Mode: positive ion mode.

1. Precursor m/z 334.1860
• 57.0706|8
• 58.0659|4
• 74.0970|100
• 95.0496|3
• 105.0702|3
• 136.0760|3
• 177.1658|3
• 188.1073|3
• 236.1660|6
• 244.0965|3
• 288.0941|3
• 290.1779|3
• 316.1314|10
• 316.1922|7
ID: Candidate ion formulas, none certain: C15H28NO7+ (43% of fragment height). Under C15H28NO7+: main product ions: 236.1660 C14H22NO2+, 57.0706 C4H9+. Retention 133 s.

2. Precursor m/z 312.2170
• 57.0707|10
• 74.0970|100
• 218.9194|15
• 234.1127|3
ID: Composition C17H30NO4+; not identified further. Retention 320 s.
Peak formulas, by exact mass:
- 74.0970 C4H12N+
- 57.0707 C4H9+
Structure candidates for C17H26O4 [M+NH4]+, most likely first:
- Embelin, CCCCCCCCCCCC1=C(O)C(=O)C=C(O)C1=O, p=0.30
- other, p=0.70

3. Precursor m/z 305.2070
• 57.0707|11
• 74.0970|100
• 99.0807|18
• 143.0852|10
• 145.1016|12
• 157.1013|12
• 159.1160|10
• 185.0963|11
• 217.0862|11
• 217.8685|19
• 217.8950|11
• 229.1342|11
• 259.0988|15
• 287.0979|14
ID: Fragments with one fitting formula: 145.1016 C11H13+, 99.0807 C6H11O+, 74.0970 C4H12N+. Retention 160 s.

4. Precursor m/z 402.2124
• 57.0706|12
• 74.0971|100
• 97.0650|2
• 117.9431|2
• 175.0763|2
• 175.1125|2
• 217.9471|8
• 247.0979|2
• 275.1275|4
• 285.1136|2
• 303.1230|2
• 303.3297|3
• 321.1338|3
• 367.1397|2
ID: Fragments with one fitting formula: 74.0971 C4H12N+. Candidate ion formulas, none certain: C19H32NO8+ (51% of fragment height). Retention 240 s.

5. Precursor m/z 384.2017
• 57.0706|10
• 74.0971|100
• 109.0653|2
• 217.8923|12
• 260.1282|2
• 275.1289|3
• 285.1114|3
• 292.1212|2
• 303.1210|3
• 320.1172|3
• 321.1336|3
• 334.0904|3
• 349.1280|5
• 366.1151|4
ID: Ion formula probably C19H30NO7+. Retention 209 s.
Peak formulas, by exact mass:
- 74.0971 C4H12N+
- 57.0706 C4H9+

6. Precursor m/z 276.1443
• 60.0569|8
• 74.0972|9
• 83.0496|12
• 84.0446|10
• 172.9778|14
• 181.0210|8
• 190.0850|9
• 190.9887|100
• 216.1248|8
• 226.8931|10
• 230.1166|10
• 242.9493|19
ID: Fragments with one fitting formula: 84.0446 C4H6NO+, 83.0496 C5H7O+. Retention 66 s.

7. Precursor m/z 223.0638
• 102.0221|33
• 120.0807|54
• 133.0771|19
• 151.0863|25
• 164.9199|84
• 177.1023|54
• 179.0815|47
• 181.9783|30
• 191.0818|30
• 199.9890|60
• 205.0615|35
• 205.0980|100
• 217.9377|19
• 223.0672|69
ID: Fragments with one fitting formula: 120.0807 C8H10N+. Retention 71 s.

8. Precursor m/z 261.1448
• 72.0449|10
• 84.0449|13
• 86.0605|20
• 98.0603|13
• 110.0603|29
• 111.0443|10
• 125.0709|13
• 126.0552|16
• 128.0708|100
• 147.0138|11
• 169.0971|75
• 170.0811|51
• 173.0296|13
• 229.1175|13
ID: Likely formula C11H20N2O5 ([M+H]+, ion C11H21N2O5+). Retention 61 s.
Peak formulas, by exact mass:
- 170.0811 C8H12NO3+ (loss of C3H9NO2)
- 169.0971 C8H13N2O2+ (loss of C3H8O3)
- 128.0708 C6H10NO2+
- 126.0552 C6H8NO2+
- 125.0709 C6H9N2O+
- 111.0443 C6H7O2+
- 110.0603 C6H8NO+
- 98.0603 C5H8NO+
- 86.0605 C4H8NO+
- 84.0449 C4H6NO+
- 72.0449 C3H6NO+

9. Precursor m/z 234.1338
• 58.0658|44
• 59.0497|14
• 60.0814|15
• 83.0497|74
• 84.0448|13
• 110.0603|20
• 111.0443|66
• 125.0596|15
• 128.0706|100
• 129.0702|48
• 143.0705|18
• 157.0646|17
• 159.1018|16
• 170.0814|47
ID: Ion formula probably C10H20NO5+. Retention 102 s.
Peak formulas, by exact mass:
- 170.0814 C8H12NO3+ (loss of C2H8O2)
- 159.1018 C8H15O3+ (loss of C2H5NO2)
- 143.0705 C7H11O3+ (loss of C3H9NO2)
- 128.0706 C6H10NO2+
- 125.0596 C7H9O2+
- 111.0443 C6H7O2+
- 110.0603 C6H8NO+
- 84.0448 C4H6NO+
- 83.0497 C5H7O+
- 60.0814 C3H10N+
- 59.0497 C3H7O+
- 58.0658 C3H8N+
Structure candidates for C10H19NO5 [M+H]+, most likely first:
- N-(3-hydroxy-2,5-dimethoxy-6-methyloxan-4-yl)acetamide, COC1OC(C)C(OC)C(NC(C)=O)C1O, p=0.05
- N-[2-ethoxy-5-hydroxy-6-(hydroxymethyl)oxan-3-yl]acetamide, CCOC1OC(CO)C(O)CC1NC(C)=O, p=0.04
- CCC(=O)NC1C(C)OC(OC)C(O)C1O, p=0.04
- other, p=0.87

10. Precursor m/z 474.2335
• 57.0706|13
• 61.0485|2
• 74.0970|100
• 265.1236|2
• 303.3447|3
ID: Ion formula probably C22H36NO10+. Retention 271 s.
Peak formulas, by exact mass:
- 74.0970 C4H12N+
- 57.0706 C4H9+

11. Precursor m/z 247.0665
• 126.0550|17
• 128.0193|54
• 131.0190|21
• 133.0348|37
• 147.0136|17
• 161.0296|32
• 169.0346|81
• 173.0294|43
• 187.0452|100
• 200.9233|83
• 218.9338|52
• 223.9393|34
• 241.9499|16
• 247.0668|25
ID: Mass differences fit C2H4O2 to 187.0452. Retention 52 s.

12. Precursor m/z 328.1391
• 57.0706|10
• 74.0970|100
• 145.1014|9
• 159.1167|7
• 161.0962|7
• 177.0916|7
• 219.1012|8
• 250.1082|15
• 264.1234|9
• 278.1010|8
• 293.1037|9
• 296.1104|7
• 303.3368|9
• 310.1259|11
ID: Ion formula probably C15H22NO7+. Retention 216 s.
Peak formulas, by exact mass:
- 293.1037 C15H17O6+ (loss of H2O + NH3)
- 264.1234 C14H18NO4+ (loss of CH2O2 + H2O)
- 250.1082 C13H16NO4+ (loss of C2H6O3)
- 219.1012 C13H15O3+
- 177.0916 C11H13O2+
- 161.0962 C11H13O+
- 159.1167 C12H15+
- 145.1014 C11H13+
- 74.0970 C4H12N+
- 57.0706 C4H9+

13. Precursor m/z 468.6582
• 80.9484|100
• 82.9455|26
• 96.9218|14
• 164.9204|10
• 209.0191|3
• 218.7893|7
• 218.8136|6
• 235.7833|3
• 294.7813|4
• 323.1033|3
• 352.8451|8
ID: Reads as inorganic or metal-containing ion. Retention 43 s.

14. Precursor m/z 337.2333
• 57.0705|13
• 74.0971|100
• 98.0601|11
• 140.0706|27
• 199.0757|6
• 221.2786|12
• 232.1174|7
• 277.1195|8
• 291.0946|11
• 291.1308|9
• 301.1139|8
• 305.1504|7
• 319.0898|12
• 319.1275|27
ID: Ion formula probably C15H33N2O6+. This ion alone may not settle the call. Retention 93 s.
Peak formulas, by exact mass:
- 140.0706 C7H10NO2+
- 98.0601 C5H8NO+
- 74.0971 C4H12N+
- 57.0705 C4H9+

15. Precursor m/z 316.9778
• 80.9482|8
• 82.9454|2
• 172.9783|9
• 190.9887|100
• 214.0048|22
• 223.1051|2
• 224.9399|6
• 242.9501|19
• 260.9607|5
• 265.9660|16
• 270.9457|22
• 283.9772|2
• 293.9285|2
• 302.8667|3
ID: Reads as inorganic or metal-containing ion. Retention 44 s.

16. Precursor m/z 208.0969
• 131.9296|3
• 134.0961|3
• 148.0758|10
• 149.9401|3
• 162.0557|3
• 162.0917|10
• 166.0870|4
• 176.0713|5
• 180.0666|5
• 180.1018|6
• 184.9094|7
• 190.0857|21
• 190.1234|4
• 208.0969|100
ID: Composition C11H14NO3+; not identified further. Retention 196 s.
Peak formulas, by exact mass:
- 208.0969 C11H14NO3+ precursor
- 180.1018 C10H14NO2+ (loss of CO)
- 180.0666 C9H10NO3+ (loss of C2H4)
- 176.0713 C10H10NO2+ (loss of CH4O)
- 166.0870 C9H12NO2+ (loss of C2H2O)
- 162.0917 C10H12NO+ (loss of CH2O2)
- 162.0557 C9H8NO2+ (loss of C2H6O)
- 148.0758 C9H10NO+ (loss of C2H4O2)
- 134.0961 C9H12N+ (loss of C2H2O3)

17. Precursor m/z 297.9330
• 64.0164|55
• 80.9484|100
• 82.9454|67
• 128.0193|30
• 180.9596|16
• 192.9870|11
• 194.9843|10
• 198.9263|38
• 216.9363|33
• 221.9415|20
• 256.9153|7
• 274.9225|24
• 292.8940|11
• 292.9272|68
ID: Reads as inorganic or metal-containing ion. Retention 41 s.

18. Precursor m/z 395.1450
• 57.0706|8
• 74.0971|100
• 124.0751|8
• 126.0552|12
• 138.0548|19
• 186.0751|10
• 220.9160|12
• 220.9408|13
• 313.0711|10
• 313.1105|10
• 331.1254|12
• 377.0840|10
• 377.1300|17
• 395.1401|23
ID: Ion formula probably C18H23N2O8+. Retention 119 s.
Peak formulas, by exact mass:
- 313.0711 C17H13O6+ (loss of CH10N2O2)
- 138.0548 C7H8NO2+
- 126.0552 C6H8NO2+
- 124.0751 C7H10NO+
- 74.0971 C4H12N+
- 57.0706 C4H9+
Structure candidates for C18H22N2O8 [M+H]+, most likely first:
- CC(=O)NC1C(OCCN2C(=O)c3ccccc3C2=O)OC(CO)C(O)C1O, p=0.05
- COC(=O)C1(OC2OC(CO)C(O)C(O)C2NC(C)=O)C=Nc2ccccc21, p=0.04
- O=C(CCCN1C(=O)c2ccccc2C1=O)NC1C(O)OC(CO)C(O)C1O, p=0.03
- other, p=0.88

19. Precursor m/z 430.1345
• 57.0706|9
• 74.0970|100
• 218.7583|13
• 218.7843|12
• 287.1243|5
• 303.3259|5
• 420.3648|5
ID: Fragments with one fitting formula: 74.0970 C4H12N+. Candidate ion formulas, none certain: C18H24NO11+ (37% of fragment height). Retention 135 s.

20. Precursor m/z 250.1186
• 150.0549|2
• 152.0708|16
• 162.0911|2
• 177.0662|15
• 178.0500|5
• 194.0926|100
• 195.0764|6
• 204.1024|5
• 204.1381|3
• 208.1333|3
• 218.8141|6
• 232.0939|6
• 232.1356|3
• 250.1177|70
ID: Candidate ion formulas, none certain: C12H16N3O3+ (59% of fragment height). Under C12H16N3O3+: fragments: 195.0764 C9H11N2O3+, 194.0926 C9H12N3O2+, 178.0500 C9H8NO3+, 177.0662 C9H9N2O2+, 152.0708 C8H10NO2+. Retention 120 s.

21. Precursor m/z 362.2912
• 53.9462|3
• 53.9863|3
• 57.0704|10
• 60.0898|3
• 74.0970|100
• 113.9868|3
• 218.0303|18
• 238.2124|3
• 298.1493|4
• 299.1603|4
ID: Fragments with one fitting formula: 74.0970 C4H12N+, 57.0704 C4H9+. Candidate ion formulas, none certain: C19H40NO5+ (44% of fragment height). Retention 387 s.

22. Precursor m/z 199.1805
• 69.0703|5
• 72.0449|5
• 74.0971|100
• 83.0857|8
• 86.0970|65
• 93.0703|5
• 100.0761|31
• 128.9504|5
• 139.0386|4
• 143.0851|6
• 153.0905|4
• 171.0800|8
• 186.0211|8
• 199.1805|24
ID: Likely formula C11H22N2O ([M+H]+, ion C11H23N2O+). Retention 164 s.
Peak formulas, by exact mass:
- 199.1805 C11H23N2O+ precursor
- 100.0761 C5H10NO+ (loss of C6H13N)
- 93.0703 C7H9+
- 86.0970 C5H12N+
- 83.0857 C6H11+
- 74.0971 C4H12N+
- 72.0449 C3H6NO+
- 69.0703 C5H9+
Structure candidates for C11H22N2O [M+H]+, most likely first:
- 3-cyclohexyl-1,1-diethylurea, CCN(CC)C(=O)NC1CCCCC1, p=0.20
- other, p=0.80

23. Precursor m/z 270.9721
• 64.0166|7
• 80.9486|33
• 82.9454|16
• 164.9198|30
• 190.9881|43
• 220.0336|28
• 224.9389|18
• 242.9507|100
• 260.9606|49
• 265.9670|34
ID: Reads as inorganic or metal-containing ion. Retention 35 s.

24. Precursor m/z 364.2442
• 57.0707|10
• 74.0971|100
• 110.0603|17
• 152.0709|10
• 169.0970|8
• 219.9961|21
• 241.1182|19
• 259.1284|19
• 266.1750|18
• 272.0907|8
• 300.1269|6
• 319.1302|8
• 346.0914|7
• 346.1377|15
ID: Fragments with one fitting formula: 152.0709 C8H10NO2+, 110.0603 C6H8NO+, 74.0971 C4H12N+. Candidate ion formulas, none certain: C16H34N3O6+ (38% of fragment height). Retention 107 s.

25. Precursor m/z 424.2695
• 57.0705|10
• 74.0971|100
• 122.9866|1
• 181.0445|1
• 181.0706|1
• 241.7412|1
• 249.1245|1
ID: Ion formula probably C23H38NO6+. Retention 377 s.
Peak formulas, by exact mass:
- 74.0971 C4H12N+
- 57.0705 C4H9+

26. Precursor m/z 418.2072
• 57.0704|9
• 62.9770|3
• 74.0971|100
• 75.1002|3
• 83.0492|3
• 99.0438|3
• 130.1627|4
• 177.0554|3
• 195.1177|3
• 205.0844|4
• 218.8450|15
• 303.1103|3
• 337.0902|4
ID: Ion formula probably C19H32NO9+. This ion alone may not settle the call. Retention 166 s.
Peak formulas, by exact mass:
- 74.0971 C4H12N+
- 57.0704 C4H9+

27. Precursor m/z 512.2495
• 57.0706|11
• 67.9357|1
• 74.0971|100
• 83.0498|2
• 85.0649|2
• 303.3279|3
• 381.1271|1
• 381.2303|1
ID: Ion formula probably C25H38NO10+. Retention 328 s.
Peak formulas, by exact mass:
- 74.0971 C4H12N+
- 57.0706 C4H9+

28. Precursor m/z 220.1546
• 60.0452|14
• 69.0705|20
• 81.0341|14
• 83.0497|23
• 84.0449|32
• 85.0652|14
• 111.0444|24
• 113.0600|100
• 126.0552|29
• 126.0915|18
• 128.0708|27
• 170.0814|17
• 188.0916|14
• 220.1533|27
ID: Ion formula probably C10H22NO4+. A better scan would help confirm this. Retention 59 s.
Peak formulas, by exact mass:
- 220.1533 C10H22NO4+ precursor
- 126.0915 C7H12NO+ (loss of C3H10O3)
- 113.0600 C6H9O2+
- 111.0444 C6H7O2+
- 85.0652 C5H9O+
- 84.0449 C4H6NO+
- 83.0497 C5H7O+
- 81.0341 C5H5O+
- 69.0705 C5H9+
- 60.0452 C2H6NO+

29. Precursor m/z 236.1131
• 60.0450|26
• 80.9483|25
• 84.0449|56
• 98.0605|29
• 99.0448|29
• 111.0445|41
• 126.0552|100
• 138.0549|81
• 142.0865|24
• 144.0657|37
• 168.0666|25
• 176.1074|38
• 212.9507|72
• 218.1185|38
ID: [M+H]+ of C9H17NO6; a weak lead is Methyl 2-acetamido-2-deoxy-glucopyranoside, COC1OC(CO)C(O)C(O)C1NC(C)=O or something close to it. Retention 50 s.
Peak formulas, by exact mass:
- 168.0666 C8H10NO3+ (loss of CH8O3)
- 144.0657 C6H10NO3+ (loss of C3H8O3)
- 142.0865 C7H12NO2+ (loss of C2H6O4)
- 138.0549 C7H8NO2+ (loss of C2H10O4)
- 126.0552 C6H8NO2+
- 111.0445 C6H7O2+
- 99.0448 C5H7O2+
- 98.0605 C5H8NO+
- 84.0449 C4H6NO+
- 60.0450 C2H6NO+

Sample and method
Source given for the study: environmental samples
Mass spectrometer: Q Exactive
Method: LC-MS/MS positive mode, Q Exactive
Setting: CTD cast seawater
Material: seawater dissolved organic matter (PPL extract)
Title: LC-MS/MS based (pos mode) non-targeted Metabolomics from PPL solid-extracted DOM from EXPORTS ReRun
Tags: dom, EXPORTS, Marine Metabolomics
Repository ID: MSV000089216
